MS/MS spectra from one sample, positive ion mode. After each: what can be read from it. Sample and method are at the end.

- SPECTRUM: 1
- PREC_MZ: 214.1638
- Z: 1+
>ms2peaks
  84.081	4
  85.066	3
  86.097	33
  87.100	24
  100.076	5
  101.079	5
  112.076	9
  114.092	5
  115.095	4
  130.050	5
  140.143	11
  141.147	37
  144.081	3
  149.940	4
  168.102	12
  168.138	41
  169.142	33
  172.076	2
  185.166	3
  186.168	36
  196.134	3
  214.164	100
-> Mass differences fit CO to 186.168, CH3NO to 169.142. By mass alone: 140.143 C9H18N+, 86.097 C5H12N+, 84.081 C5H10N+. Eluted at 6.3 min.

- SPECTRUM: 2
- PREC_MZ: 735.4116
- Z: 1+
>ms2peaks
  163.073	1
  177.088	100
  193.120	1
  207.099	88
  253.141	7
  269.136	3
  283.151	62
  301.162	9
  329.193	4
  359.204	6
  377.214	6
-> Ranked ion formulas (unconfirmed): C41H60NaO10+ (100% of fragment height). Eluted at 6.3 min.

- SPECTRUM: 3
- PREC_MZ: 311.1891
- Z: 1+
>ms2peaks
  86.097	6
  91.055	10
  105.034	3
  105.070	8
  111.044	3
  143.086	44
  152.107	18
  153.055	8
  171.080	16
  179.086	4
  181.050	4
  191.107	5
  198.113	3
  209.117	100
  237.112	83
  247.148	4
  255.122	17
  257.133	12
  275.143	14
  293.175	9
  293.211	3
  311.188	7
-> By mass alone: 105.070 C8H9+, 91.055 C7H7+, 86.097 C5H12N+. Eluted at 6.3 min.

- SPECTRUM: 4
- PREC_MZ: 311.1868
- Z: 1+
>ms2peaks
  86.097	7
  91.055	8 (C7H7+)
  105.034	4
  105.070	7 (C8H9+)
  111.044	4 (C6H7O2+)
  143.086	29 (C11H11+ (loss of C6H16O5))
  152.107	21
  153.055	9 (C8H9O3+ (loss of C9H18O2))
  171.081	11 (C12H11O+ (loss of C5H16O4))
  179.085	3
  180.102	3
  181.049	5 (C9H9O4+ (loss of C8H18O))
  191.107	4 (C12H15O2+ (loss of C5H12O3))
  209.117	100 (C12H17O3+ (loss of C5H10O2))
  237.112	86 (C13H17O4+ (loss of C4H10O))
  247.148	3
  255.122	18 (C13H19O5+ (loss of C4H8))
  257.133	10
  275.143	12
  293.174	8 (C17H25O4+ (loss of H2O))
  293.211	3
  311.187	9 (C17H27O5+ precursor)
-> Ion C17H27O5+, likely [M+H]+ of C17H26O5; structure open. Eluted at 6.3 min.

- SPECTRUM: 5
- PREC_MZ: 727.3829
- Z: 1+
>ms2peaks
  86.061	1 (C4H8NO+)
  86.097	1 (C5H12N+)
  173.094	1 (C10H14NaO+)
  177.088	23
  207.099	11
  221.115	2
  283.153	1
  305.133	2
  310.149	4
  335.220	2
  337.159	24
  337.196	2
  369.186	9
  381.187	4
  383.202	1
  398.909	1
  413.212	9
  463.272	1
  611.226	1
  622.302	3
  695.355	6 (C26H48N12NaO9+ (loss of CH4O))
  727.382	100 (C27H52N12NaO10+ precursor)
-> Ion formula probably C27H52N12NaO10+. Eluted at 6.4 min.
Structure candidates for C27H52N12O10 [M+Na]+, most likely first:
COCN(COC)c1nc(N(COC)COC)nc(N(COC)CN(COC)c2nc(N(COC)COC)nc(N(COC)COC)n2)n1: 0.46
something else: 0.54

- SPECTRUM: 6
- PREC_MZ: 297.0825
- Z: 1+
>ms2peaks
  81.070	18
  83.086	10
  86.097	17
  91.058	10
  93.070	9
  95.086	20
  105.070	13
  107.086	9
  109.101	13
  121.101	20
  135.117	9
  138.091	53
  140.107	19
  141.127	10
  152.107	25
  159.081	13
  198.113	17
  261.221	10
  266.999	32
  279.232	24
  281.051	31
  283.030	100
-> By mass alone: 95.086 C7H11+, 93.070 C7H9+, 86.097 C5H12N+, 83.086 C6H11+, 81.070 C6H9+. Eluted at 6.4 min.

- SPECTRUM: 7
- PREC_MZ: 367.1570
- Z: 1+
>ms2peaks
  86.097	3
  91.055	8 (C7H7+)
  105.034	12 (C7H5O+)
  105.070	100 (C8H9+)
  143.086	4
  155.086	4 (C12H11+)
  157.065	6 (C11H9O+)
  171.080	7 (C12H11O+ (loss of C10H12O4))
  181.101	2
  183.081	4 (C13H11O+ (loss of C9H12O4))
  196.088	7
  199.076	3
  201.055	3
  209.097	3
  211.076	4 (C14H11O2+ (loss of C8H12O3))
  257.133	2
  267.117	3
  270.105	3
  285.127	10 (C21H17O+ (loss of CH6O4))
  287.143	12 (C21H19O+ (loss of CH4O4))
  303.138	6 (C21H19O2+ (loss of CH2O2 + H2O))
  331.133	4
-> Ion formula probably C22H23O5+. Eluted at 6.4 min.

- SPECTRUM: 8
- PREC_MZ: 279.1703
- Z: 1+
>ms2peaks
  86.097	61 (C5H12N+ (loss of C10H11NO3))
  91.055	1
  93.071	1
  95.086	2
  103.055	2
  105.070	2
  120.081	100 (C8H10N+ (loss of C7H13NO3))
  132.102	3
  149.023	7 (C8H5O3+ (loss of C7H18N2))
  150.092	2
  159.081	4 (C11H11O+ (loss of C4H12N2O2))
  164.046	1
  166.047	2
  166.086	9 (C9H12NO2+ (loss of C6H11NO))
  233.067	3
  233.130	1
  233.165	2
  279.169	8 (C15H23N2O3+ precursor)
-> Likely H-Leu-Phe-OH, CC(C)CC(N)C(=O)NC(Cc1ccccc1)C(=O)O or a close isomer (C15H22N2O3, [M+H]+). Eluted at 6.5 min.
Structure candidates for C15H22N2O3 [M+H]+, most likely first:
H-Leu-Phe-OH, CC(C)CC(N)C(=O)NC(Cc1ccccc1)C(=O)O: 0.31
H-Ile-Phe, CCC(C)C(N)C(=O)NC(Cc1ccccc1)C(=O)O: 0.06
something else: 0.63

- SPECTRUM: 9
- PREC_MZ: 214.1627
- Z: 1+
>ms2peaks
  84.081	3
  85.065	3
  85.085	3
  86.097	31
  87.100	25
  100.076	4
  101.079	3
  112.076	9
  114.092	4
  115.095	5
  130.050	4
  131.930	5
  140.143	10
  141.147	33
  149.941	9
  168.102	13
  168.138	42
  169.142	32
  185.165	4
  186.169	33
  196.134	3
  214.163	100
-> Mass differences fit CO to 186.169, CH3NO to 169.142. By mass alone: 140.143 C9H18N+, 86.097 C5H12N+, 84.081 C5H10N+. Eluted at 6.5 min.

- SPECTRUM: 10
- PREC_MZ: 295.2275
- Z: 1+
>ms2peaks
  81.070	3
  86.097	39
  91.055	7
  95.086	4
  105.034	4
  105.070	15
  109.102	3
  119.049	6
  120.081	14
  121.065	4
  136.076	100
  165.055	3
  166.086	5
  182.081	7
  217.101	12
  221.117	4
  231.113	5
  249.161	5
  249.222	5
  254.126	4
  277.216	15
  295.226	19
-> Mass differences fit H2O to 277.216. By mass alone: 105.070 C8H9+, 91.055 C7H7+, 86.097 C5H12N+. Eluted at 6.5 min.

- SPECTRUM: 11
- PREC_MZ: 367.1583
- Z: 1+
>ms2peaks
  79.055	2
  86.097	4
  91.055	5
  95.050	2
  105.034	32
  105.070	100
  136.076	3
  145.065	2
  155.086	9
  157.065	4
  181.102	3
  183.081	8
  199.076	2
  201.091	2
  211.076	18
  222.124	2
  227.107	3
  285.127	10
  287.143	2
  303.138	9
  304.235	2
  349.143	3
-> By mass alone: 155.086 C12H11+, 105.070 C8H9+, 91.055 C7H7+. Ranked ion formulas (unconfirmed): C22H24ClN2O+ (92% of fragment height). Eluted at 6.5 min.

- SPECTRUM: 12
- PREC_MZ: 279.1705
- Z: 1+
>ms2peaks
  81.070	2
  86.097	73 (C5H12N+ (loss of C10H11NO3))
  93.071	1
  95.086	2
  103.055	2
  109.102	1
  120.081	100 (C8H10N+ (loss of C7H13NO3))
  121.101	1
  132.102	3
  135.117	1
  149.023	5 (C8H5O3+ (loss of C7H18N2))
  150.091	2
  166.048	2
  166.086	11 (C9H12NO2+ (loss of C6H11NO))
  208.036	1
  233.067	3
  233.165	3
  261.221	1
  279.170	10 (C15H23N2O3+ precursor)
-> Likely H-Leu-Phe-OH, CC(C)CC(N)C(=O)NC(Cc1ccccc1)C(=O)O or a close isomer (C15H22N2O3, [M+H]+). Likely class: Carboxylic acids and derivatives. Eluted at 6.6 min.
Structure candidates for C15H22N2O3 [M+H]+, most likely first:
H-Leu-Phe-OH, CC(C)CC(N)C(=O)NC(Cc1ccccc1)C(=O)O: 0.31
H-Ile-Phe, CCC(C)C(N)C(=O)NC(Cc1ccccc1)C(=O)O: 0.06
something else: 0.63

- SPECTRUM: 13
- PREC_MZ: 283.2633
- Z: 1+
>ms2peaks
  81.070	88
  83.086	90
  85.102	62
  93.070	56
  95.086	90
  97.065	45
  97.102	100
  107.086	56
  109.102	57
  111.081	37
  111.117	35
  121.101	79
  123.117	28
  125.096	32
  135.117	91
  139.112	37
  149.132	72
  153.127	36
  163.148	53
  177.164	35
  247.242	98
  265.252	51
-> Mass differences fit H2O to 265.252, 2 H2O to 247.242. By mass alone: 125.096 C8H13O+, 123.117 C9H15+, 111.117 C8H15+, 111.081 C7H11O+, 109.102 C8H13+, 97.102 C7H13+, 97.065 C6H9O+, 95.086 C7H11+, 85.102 C6H13+, 83.086 C6H11+, 81.070 C6H9+. Eluted at 6.7 min.

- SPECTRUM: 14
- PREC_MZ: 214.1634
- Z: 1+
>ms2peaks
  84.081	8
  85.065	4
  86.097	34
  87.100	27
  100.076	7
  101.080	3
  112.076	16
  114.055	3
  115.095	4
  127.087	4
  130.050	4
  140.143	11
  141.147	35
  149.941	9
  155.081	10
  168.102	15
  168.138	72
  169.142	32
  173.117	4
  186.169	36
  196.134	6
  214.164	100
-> Mass differences fit CO to 186.169. By mass alone: 140.143 C9H18N+, 86.097 C5H12N+, 84.081 C5H10N+. Eluted at 6.9 min.

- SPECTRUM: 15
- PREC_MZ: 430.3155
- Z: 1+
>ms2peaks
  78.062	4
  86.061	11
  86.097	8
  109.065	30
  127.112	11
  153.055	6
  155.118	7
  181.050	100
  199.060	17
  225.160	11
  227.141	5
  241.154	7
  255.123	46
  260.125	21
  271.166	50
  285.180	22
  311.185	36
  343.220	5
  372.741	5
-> By mass alone: 155.118 C8H15N2O+, 109.065 C7H9O+, 86.097 C5H12N+, 86.061 C4H8NO+. Eluted at 7.0 min.

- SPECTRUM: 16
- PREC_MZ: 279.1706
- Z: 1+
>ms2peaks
  86.097	81 (C5H12N+ (loss of C10H11NO3))
  103.055	1
  120.081	100 (C8H10N+ (loss of C7H13NO3))
  132.102	3
  149.023	11 (C8H5O3+ (loss of C7H18N2))
  150.091	1
  166.048	3
  166.086	12 (C9H12NO2+ (loss of C6H11NO))
  233.068	2
  233.165	3
  238.069	1
  279.170	11 (C15H23N2O3+ precursor)
-> Likely H-Leu-Phe-OH, CC(C)CC(N)C(=O)NC(Cc1ccccc1)C(=O)O or a close isomer (C15H22N2O3, [M+H]+). Likely class: Carboxylic acids and derivatives. Eluted at 7.0 min.
Structure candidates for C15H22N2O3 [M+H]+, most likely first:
H-Leu-Phe-OH, CC(C)CC(N)C(=O)NC(Cc1ccccc1)C(=O)O: 0.31
H-Ile-Phe, CCC(C)C(N)C(=O)NC(Cc1ccccc1)C(=O)O: 0.06
something else: 0.63

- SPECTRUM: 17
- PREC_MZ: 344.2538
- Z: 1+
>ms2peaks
  86.097	100 (C5H12N+)
  185.165	19 (C10H21N2O+ (loss of C7H13NO3))
  199.181	47 (C11H23N2O+ (loss of C6H11NO3))
  213.160	9 (C11H21N2O2+ (loss of C6H13NO2))
  227.176	19 (C12H23N2O2+ (loss of C5H11NO2))
  231.170	7 (C11H23N2O3+ (loss of C6H11NO))
  266.257	1
-> Tentatively Val-Leu-Ile, CCC(C)C(NC(=O)C(CC(C)C)NC(=O)C(N)C(C)C)C(=O)O or a related isomer (C17H33N3O4, [M+H]+). Eluted at 7.0 min.

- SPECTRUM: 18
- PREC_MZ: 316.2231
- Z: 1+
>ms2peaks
  86.097	5 (C5H12N+)
  118.087	2
  140.071	1
  157.134	3
  171.149	100 (C9H19N2O+ (loss of C6H11NO3))
  185.129	2
  199.144	53 (C10H19N2O2+ (loss of C5H11NO2))
  217.155	13 (C10H21N2O3+ (loss of C5H9NO))
  248.138	1
  275.135	6
  316.227	1
-> Tentatively CC(C)C(N)C(=O)NC(C(=O)NC(C(=O)O)C(C)C)C(C)C or a related isomer (C15H29N3O4, [M+H]+). Eluted at 7.1 min.
Structure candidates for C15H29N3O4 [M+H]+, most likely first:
CC(C)C(N)C(=O)NC(C(=O)NC(C(=O)O)C(C)C)C(C)C: 0.42
something else: 0.58

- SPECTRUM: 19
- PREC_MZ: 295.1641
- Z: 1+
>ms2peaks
  86.097	43 (C5H12N+)
  90.977	9
  91.055	6 (C7H7+)
  119.049	5 (C8H7O+ (loss of C7H16N2O3))
  120.081	2
  121.065	2
  132.102	2
  136.076	100 (C8H10NO+ (loss of C7H13NO3))
  158.964	4
  165.055	3
  182.081	6 (C9H12NO3+ (loss of C6H11NO))
  226.952	1
  231.112	3
  249.160	2
  278.139	2
  295.161	12
-> Likely Ile-Tyr, CCC(C)C(N)C(=O)NC(Cc1ccc(O)cc1)C(=O)O or a close isomer (C15H22N2O4, [M+H]+). Likely class: Carboxylic acids and derivatives. Eluted at 7.1 min.
Structure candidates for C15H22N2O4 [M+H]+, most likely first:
H-Leu-Tyr-OH, CC(C)CC(N)C(=O)NC(Cc1ccc(O)cc1)C(=O)O: 0.30
Ile-Tyr, CCC(C)C(N)C(=O)NC(Cc1ccc(O)cc1)C(=O)O: 0.06
H-Tyr-Leu-OH, CC(C)CC(NC(=O)C(N)Cc1ccc(O)cc1)C(=O)O: 0.06
something else: 0.58

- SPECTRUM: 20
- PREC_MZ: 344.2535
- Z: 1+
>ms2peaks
  86.097	100 (C5H12N+)
  132.102	1
  185.165	17 (C10H21N2O+ (loss of C7H13NO3))
  199.181	45 (C11H23N2O+ (loss of C6H11NO3))
  213.160	7 (C11H21N2O2+ (loss of C6H13NO2))
  227.175	17 (C12H23N2O2+ (loss of C5H11NO2))
  231.170	7 (C11H23N2O3+ (loss of C6H11NO))
-> Tentatively Val-Leu-Ile, CCC(C)C(NC(=O)C(CC(C)C)NC(=O)C(N)C(C)C)C(=O)O or a related isomer (C17H33N3O4, [M+H]+). Likely class: Polypeptides. Eluted at 7.1 min.

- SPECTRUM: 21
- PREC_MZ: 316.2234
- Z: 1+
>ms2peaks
  86.097	5 (C5H12N+)
  118.086	3
  157.133	4
  171.149	100 (C9H19N2O+ (loss of C6H11NO3))
  185.128	1
  199.144	47 (C10H19N2O2+ (loss of C5H11NO2))
  217.155	13 (C10H21N2O3+ (loss of C5H9NO))
  275.134	8
  308.023	2
  316.226	2 (C15H30N3O4+ precursor)
-> Tentatively CC(C)C(N)C(=O)NC(C(=O)NC(C(=O)O)C(C)C)C(C)C or a related isomer (C15H29N3O4, [M+H]+). Eluted at 7.2 min.
Structure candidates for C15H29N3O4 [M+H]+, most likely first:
CC(C)C(N)C(=O)NC(C(=O)NC(C(=O)O)C(C)C)C(C)C: 0.42
something else: 0.58

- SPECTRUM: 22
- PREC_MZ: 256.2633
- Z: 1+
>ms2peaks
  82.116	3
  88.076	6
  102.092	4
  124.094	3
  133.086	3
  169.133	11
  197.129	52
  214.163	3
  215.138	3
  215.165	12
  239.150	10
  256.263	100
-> Ion formula probably C16H34NO+. Eluted at 7.2 min.

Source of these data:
Mass spectrometer: Q Exactive
Preparation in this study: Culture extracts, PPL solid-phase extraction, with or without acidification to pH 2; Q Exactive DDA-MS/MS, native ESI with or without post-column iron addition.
Medium: iron-free medium
Run type: medium control
Extract: PPL SPE, acidified to pH 2
Project: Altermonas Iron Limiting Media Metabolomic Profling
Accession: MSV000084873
